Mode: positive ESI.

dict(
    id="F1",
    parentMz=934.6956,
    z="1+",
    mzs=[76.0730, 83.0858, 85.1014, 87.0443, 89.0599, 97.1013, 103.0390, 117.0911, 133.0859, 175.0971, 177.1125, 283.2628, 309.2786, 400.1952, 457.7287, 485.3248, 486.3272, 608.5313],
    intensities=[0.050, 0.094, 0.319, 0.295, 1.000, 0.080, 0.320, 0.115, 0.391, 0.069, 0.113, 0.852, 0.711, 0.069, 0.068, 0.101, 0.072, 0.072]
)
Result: By mass alone: 103.0390 C4H7O3+, 97.1013 C7H13+, 89.0599 C4H9O2+, 87.0443 C4H7O2+, 85.1014 C6H13+, 83.0858 C6H11+. Often a marker: 89.0599 (polyethylene glycol unit); isomers are possible. tR 351 s.

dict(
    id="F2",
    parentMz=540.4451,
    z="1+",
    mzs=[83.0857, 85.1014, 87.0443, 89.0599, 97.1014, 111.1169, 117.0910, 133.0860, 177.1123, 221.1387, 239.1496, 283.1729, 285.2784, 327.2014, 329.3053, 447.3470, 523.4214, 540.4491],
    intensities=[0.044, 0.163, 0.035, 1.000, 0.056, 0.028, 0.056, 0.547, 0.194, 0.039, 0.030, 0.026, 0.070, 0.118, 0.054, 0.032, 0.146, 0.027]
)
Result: Assigned ions: 523.4214 C28H59O8+, 327.2014 C14H31O8+, 85.1014 C6H13+. [M+NH4]+ of C28H58O8; a weak lead is CCCCCCCCCCCCCCOCCOCCOCCOCCOCCOCCOCCO or something close to it. Class: Organooxygen compounds. tR 344 s.
Candidates for C28H58O8 [M+NH4]+, with the chance of each: CCCCCCCCCCCCCCOCCOCCOCCOCCOCCOCCOCCO (53%) | not listed (47%)

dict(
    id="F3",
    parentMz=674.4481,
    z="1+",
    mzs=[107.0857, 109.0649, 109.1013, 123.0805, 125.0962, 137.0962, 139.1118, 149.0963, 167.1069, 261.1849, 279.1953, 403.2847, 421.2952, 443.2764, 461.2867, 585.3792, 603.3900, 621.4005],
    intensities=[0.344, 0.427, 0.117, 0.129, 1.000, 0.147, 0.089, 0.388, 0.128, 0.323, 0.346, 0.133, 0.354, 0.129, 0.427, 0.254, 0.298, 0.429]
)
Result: C35H64NO11+; most likely C35H60O11 as [M+NH4]+. No structure assigned. tR 330 s.
Candidates for C35H60O11 [M+NH4]+, with the chance of each: Monensin B, COC(C(C)C(=O)O)C(C)C1OC2(CCC(C)(C3CCC(C)(C4OC(C5OC(O)(CO)C(C)CC5C)CC4C)O3)O2)CC(O)C1C (32%) | CCC1(C2OC(C3OC(O)(CO)C(C)CC3C)CC2C)CCC(C2(C)CCC3(CC(O)C(C)C(C(C)C(O)C(C)C(=O)O)O3)O2)O1 (9%) | 2-Demethylmonensin A, CCC1(C2OC(C3OC(O)(CO)C(C)CC3C)CC2C)CCC(C2(C)CCC3(CC(O)C(C)C(C(C)C(CC(=O)O)OC)O3)O2)O1 (5%) | CCC1(C2OC(C3OC(O)(CO)C(C)CC3C)CC2C)CCC(C2(C)CCC3(CC(O)C(C)C(C(C)C(O)CCC(=O)O)O3)O2)O1 (5%) | not listed (49%)

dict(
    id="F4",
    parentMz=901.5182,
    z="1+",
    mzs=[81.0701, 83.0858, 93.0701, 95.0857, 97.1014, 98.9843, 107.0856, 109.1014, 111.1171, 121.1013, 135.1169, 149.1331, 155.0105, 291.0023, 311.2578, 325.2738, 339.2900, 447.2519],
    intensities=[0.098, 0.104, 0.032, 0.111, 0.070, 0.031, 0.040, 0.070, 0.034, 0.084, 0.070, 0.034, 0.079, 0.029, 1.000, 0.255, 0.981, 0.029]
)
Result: Ion formula probably C43H83O15P2+. Class: Glycerophospholipids. tR 320 s.

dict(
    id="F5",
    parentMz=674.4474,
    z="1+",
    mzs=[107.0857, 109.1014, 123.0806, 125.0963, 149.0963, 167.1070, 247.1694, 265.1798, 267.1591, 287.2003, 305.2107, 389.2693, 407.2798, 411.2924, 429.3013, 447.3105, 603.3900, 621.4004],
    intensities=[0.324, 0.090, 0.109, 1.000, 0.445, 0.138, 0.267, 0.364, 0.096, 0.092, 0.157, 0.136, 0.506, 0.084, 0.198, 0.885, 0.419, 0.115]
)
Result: [M+NH4]+ of C35H60O11; a weak lead is Monensin B, COC(C(C)C(=O)O)C(C)C1OC2(CCC(C)(C3CCC(C)(C4OC(C5OC(O)(CO)C(C)CC5C)CC4C)O3)O2)CC(O)C1C or something close to it. Class: Fatty Acyls. tR 337 s.
Candidates for C35H60O11 [M+NH4]+, with the chance of each: Monensin B, COC(C(C)C(=O)O)C(C)C1OC2(CCC(C)(C3CCC(C)(C4OC(C5OC(O)(CO)C(C)CC5C)CC4C)O3)O2)CC(O)C1C (42%) | CCC1(C2OC(C3OC(O)(CO)C(C)CC3C)CC2C)CCC(C2(C)CCC3(CC(O)C(C)C(C(C)C(O)C(C)C(=O)O)O3)O2)O1 (5%) | not listed (53%)

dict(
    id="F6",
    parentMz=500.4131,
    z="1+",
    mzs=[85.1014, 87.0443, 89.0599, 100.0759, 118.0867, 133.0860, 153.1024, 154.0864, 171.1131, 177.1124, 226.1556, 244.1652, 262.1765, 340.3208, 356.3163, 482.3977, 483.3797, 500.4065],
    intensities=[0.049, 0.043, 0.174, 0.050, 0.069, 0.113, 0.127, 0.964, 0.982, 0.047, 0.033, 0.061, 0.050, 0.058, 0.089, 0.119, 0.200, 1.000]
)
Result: By mass alone: 118.0867 C5H12NO2+, 89.0599 C4H9O2+. Often a marker: 89.0599 (polyethylene glycol unit); isomers are possible. tR 310 s.

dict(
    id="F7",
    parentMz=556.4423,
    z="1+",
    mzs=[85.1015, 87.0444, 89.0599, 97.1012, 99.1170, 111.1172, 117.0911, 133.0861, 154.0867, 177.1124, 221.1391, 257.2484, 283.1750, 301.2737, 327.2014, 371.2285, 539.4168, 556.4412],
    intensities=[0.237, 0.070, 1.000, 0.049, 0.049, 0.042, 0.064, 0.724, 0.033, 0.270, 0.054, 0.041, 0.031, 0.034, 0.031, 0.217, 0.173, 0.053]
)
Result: [M+NH4]+ of C28H58O9; a weak lead is Octaethylene glycol monododecyl ether, CCCCCCCCCCCCOCCOCCOCCOCCOCCOCCOCCOCCO or something close to it. Class: Organooxygen compounds. tR 321 s.
Candidates for C28H58O9 [M+NH4]+, with the chance of each: Octaethylene glycol monododecyl ether, CCCCCCCCCCCCOCCOCCOCCOCCOCCOCCOCCOCCO (58%) | not listed (42%)

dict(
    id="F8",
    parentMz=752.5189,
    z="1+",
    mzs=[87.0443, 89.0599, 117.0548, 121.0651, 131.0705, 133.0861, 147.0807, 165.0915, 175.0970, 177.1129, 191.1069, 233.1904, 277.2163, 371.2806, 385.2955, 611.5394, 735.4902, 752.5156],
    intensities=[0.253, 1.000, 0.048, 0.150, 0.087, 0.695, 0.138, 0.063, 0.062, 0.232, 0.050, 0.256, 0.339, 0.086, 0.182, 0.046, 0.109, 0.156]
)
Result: Tentatively CC(C)(C)CC(C)(C)c1ccc(OCCOCCOCCOCCOCCOCCOCCOCCOCCOCCOCCOCCO)cc1 (C38H70O13, [M+NH4]+). Class: Benzene and substituted derivatives. tR 314 s.
Candidates for C38H70O13 [M+NH4]+, with the chance of each: CC(C)(C)CC(C)(C)c1ccc(OCCOCCOCCOCCOCCOCCOCCOCCOCCOCCOCCOCCO)cc1 (58%) | CCCCCCCCc1ccc(OCCOCCOCCOCCOCCOCCOCCOCCOCCOCCOCCOCCO)cc1 (8%) | not listed (34%)

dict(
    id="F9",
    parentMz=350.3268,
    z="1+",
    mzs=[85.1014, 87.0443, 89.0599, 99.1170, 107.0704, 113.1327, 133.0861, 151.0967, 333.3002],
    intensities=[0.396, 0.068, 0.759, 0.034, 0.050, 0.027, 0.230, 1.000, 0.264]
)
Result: [M+NH4]+ of C19H40O4; a weak lead is 2-[2-(2-tridecoxyethoxy)ethoxy]ethanol, CCCCCCCCCCCCCOCCOCCOCCO or something close to it. Class: Organooxygen compounds. tR 330 s.
Candidates for C19H40O4 [M+NH4]+, with the chance of each: 2-[2-(2-tridecoxyethoxy)ethoxy]ethanol, CCCCCCCCCCCCCOCCOCCOCCO (57%) | not listed (43%)

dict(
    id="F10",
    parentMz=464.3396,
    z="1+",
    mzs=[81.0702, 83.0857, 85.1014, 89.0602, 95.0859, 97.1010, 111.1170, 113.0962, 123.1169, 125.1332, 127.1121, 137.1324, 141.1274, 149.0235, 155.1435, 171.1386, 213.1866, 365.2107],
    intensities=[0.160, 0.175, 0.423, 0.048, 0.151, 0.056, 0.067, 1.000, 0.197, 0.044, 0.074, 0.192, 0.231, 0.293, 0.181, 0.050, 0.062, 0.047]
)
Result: Ion formula probably C27H46NO5+. tR 343 s.

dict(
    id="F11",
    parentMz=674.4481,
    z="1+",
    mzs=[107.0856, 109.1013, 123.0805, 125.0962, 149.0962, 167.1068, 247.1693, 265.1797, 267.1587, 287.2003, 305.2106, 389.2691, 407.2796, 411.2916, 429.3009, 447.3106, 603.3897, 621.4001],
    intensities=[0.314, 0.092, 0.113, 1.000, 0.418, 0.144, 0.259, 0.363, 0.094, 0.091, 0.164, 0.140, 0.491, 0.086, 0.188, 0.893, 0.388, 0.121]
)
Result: [M+NH4]+ of C35H60O11; a weak lead is Monensin B, COC(C(C)C(=O)O)C(C)C1OC2(CCC(C)(C3CCC(C)(C4OC(C5OC(O)(CO)C(C)CC5C)CC4C)O3)O2)CC(O)C1C or something close to it. Class: Fatty Acyls. tR 343 s.
Candidates for C35H60O11 [M+NH4]+, with the chance of each: Monensin B, COC(C(C)C(=O)O)C(C)C1OC2(CCC(C)(C3CCC(C)(C4OC(C5OC(O)(CO)C(C)CC5C)CC4C)O3)O2)CC(O)C1C (42%) | CCC1(C2OC(C3OC(O)(CO)C(C)CC3C)CC2C)CCC(C2(C)CCC3(CC(O)C(C)C(C(C)C(O)C(C)C(=O)O)O3)O2)O1 (5%) | not listed (53%)

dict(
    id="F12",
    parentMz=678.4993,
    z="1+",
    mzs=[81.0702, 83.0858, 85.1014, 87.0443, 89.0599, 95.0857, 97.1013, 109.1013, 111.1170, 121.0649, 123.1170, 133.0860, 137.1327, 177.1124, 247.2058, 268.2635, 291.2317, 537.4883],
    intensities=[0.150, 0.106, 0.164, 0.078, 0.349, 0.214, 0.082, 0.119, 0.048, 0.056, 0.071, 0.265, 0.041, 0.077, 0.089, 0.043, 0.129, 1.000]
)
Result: Candidate ion formulas, none certain: C36H72NO8S+ (97% of fragment height). By mass alone: 109.1013 C8H13+, 97.1013 C7H13+, 95.0857 C7H11+, 89.0599 C4H9O2+, 87.0443 C4H7O2+, 85.1014 C6H13+, 83.0858 C6H11+, 81.0702 C6H9+. Often a marker: 89.0599 (polyethylene glycol unit); isomers are possible. tR 321 s.

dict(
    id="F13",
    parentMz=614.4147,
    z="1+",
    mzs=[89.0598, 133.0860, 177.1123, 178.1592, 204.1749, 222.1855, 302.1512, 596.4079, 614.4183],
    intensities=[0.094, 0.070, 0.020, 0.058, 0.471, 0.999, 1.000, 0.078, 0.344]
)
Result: Candidate ion formulas, none certain: C31H62NNaO7P+ (100% of fragment height); C35H56N3O6+ (94% of fragment height). By mass alone: 89.0598 C4H9O2+. tR 332 s.

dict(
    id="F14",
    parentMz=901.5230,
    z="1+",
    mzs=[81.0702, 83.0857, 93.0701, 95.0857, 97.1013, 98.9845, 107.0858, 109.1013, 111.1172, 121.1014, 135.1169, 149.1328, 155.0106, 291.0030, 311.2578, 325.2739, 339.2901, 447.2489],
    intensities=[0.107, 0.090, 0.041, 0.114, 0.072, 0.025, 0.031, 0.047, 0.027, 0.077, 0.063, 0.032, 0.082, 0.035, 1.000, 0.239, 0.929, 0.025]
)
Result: Ion formula probably C43H83O15P2+. Class: Glycerophospholipids. tR 319 s.

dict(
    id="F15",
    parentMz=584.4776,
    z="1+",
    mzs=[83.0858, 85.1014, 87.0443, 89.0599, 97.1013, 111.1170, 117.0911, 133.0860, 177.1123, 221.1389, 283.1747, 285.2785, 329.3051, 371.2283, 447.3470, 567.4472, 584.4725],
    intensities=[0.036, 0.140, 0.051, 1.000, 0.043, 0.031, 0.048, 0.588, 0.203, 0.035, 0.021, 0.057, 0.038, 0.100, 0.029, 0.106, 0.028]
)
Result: [M+NH4]+ of C30H62O9; a weak lead is CCCCCCCCCCCCCCOCCOCCOCCOCCOCCOCCOCCOCCO or something close to it. Class: Organooxygen compounds. tR 342 s.
Candidates for C30H62O9 [M+NH4]+, with the chance of each: CCCCCCCCCCCCCCOCCOCCOCCOCCOCCOCCOCCOCCO (65%) | not listed (35%)

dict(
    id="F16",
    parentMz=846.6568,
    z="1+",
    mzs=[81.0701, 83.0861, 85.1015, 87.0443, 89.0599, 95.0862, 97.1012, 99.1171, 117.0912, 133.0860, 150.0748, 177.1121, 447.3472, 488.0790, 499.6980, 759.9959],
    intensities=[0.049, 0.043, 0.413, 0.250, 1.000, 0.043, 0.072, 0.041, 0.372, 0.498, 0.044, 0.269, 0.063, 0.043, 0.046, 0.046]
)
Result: Assigned ions: 133.0860 C6H13O3+, 89.0599 C4H9O2+, 85.1015 C6H13+. C43H92NO14+; most likely C43H88O14 as [M+NH4]+. No structure assigned. Class: Organooxygen compounds. tR 352 s.

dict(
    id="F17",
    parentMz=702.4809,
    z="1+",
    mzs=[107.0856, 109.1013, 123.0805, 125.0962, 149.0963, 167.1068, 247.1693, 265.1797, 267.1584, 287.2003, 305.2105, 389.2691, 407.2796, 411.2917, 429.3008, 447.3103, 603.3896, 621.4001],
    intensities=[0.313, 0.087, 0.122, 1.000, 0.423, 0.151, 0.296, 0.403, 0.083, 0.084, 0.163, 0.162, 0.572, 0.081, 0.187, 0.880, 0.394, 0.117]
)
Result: C37H68NO11+; most likely C37H64O11 as [M+NH4]+. No structure assigned. Class: Fatty Acyls. tR 343 s.
Candidates for C37H64O11 [M+NH4]+, with the chance of each: CCC1(C2OC(C3OC(O)(CO)C(C)CC3C)CC2C)CCC(C2(C)CCC3(CC(O)C(C)C(C(C)C(OC)C(C)C(=O)OC)O3)O2)O1 (4%) | CCC1(C2OC(C3OC(CO)(OC)C(C)CC3C)CC2C)CCC(C2(C)CCC3(CC(O)C(C)C(C(C)C(OC)C(C)C(=O)O)O3)O2)O1 (4%) | CCC1(C2CCC(CC)(C3OC(C4OC(O)(CO)C(C)CC4C)CC3C)O2)CCC2(CC(O)C(C)C(C(C)C(OC)C(C)C(=O)O)O2)O1 (4%) | not listed (88%)

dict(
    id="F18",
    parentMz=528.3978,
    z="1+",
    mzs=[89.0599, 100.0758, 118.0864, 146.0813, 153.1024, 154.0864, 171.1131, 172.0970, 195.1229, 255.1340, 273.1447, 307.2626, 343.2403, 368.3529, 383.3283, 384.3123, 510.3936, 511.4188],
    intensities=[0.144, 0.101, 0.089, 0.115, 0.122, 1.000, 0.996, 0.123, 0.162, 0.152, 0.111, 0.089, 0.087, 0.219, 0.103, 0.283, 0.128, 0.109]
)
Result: By mass alone: 146.0813 C6H12NO3+, 118.0864 C5H12NO2+, 89.0599 C4H9O2+. tR 325 s.

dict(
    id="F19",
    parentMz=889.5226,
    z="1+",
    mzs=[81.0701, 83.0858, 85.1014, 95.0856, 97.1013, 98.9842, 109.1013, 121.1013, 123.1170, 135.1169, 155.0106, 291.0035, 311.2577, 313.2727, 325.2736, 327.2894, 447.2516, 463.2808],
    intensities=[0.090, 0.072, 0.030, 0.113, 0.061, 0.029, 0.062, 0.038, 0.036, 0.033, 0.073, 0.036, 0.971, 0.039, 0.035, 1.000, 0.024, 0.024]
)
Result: By mass alone: 109.1013 C8H13+, 97.1013 C7H13+, 95.0856 C7H11+, 83.0858 C6H11+, 81.0701 C6H9+. tR 311 s.

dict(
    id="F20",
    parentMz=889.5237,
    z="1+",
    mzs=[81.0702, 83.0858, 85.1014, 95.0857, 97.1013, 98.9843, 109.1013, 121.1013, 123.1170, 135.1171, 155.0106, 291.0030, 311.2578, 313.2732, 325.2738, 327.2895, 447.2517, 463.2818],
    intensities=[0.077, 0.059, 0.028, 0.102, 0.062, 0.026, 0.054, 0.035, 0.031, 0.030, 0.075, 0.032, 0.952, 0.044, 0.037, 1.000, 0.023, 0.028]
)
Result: By mass alone: 109.1013 C8H13+, 97.1013 C7H13+, 95.0857 C7H11+, 83.0858 C6H11+, 81.0702 C6H9+. tR 322 s.

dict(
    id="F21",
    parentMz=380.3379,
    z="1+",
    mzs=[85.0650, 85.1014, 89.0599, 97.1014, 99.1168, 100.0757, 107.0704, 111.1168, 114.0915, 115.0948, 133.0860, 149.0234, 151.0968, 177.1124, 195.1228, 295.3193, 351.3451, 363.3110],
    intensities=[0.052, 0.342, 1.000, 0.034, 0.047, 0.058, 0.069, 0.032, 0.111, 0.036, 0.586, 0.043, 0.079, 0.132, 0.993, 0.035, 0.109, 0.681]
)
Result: [M+NH4]+ of C20H42O5; probably 3,6,9,12-Tetraoxatetracosan-1-ol, CCCCCCCCCCCCOCCOCCOCCOCCO or a near isomer. Class: Organooxygen compounds. tR 323 s.
Candidates for C20H42O5 [M+NH4]+, with the chance of each: 3,6,9,12-Tetraoxatetracosan-1-ol, CCCCCCCCCCCCOCCOCCOCCOCCO (82%) | 2-[2-[2-[2-(3-methylundecoxy)ethoxy]ethoxy]ethoxy]ethanol, CCCCCCCCC(C)CCOCCOCCOCCOCCO (6%) | not listed (12%)

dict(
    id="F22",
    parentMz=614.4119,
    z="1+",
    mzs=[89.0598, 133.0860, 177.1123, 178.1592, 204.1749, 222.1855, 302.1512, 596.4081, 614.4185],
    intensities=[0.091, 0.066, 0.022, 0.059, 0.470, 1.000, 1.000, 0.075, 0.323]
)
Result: Candidate ion formulas, none certain: C29H60NO12+ (91% of fragment height). By mass alone: 89.0598 C4H9O2+. tR 332 s.

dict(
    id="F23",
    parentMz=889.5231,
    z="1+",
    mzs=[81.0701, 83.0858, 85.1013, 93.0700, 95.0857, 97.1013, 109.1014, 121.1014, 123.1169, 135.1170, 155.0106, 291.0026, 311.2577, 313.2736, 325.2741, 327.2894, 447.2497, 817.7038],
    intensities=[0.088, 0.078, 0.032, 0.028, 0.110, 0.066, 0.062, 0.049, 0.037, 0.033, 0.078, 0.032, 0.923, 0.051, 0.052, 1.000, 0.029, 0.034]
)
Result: By mass alone: 109.1014 C8H13+, 97.1013 C7H13+, 95.0857 C7H11+, 83.0858 C6H11+, 81.0701 C6H9+. tR 334 s.

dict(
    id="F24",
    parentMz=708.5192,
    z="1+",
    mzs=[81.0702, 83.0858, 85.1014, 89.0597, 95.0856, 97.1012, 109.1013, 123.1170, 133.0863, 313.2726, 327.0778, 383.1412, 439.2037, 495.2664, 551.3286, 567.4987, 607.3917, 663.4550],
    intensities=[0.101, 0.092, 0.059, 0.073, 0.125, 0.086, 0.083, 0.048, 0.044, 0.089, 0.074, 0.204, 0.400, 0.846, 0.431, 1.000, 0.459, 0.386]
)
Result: Composition C37H75NO9P+; not identified further. A better scan would help confirm this. tR 351 s.

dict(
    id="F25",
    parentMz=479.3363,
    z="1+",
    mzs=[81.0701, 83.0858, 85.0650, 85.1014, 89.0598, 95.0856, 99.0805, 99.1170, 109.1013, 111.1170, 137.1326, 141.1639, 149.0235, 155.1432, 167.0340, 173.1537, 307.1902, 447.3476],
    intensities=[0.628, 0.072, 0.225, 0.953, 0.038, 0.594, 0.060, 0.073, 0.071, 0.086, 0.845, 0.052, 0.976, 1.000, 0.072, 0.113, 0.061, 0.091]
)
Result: Candidate ion formulas, none certain: C28H47O6+ (98% of fragment height). The first would be C28H46O6 as [M+H]+. By mass alone: 137.1326 C10H17+, 111.1170 C8H15+, 99.1170 C7H15+, 95.0856 C7H11+, 85.1014 C6H13+, 85.0650 C5H9O+, 83.0858 C6H11+, 81.0701 C6H9+. tR 333 s.

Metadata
Sample origin: Amycolatopsis
MS platform: Q-Exactive
Study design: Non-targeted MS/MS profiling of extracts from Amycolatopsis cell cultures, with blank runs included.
Preparation in this study: Cell culture extracts analysed by LC-MS/MS on a Q-Exactive instrument.
Material: cell culture extract
Method: Q-Exactive LC-MS/MS
Dataset: Amycolatopsis Extracts
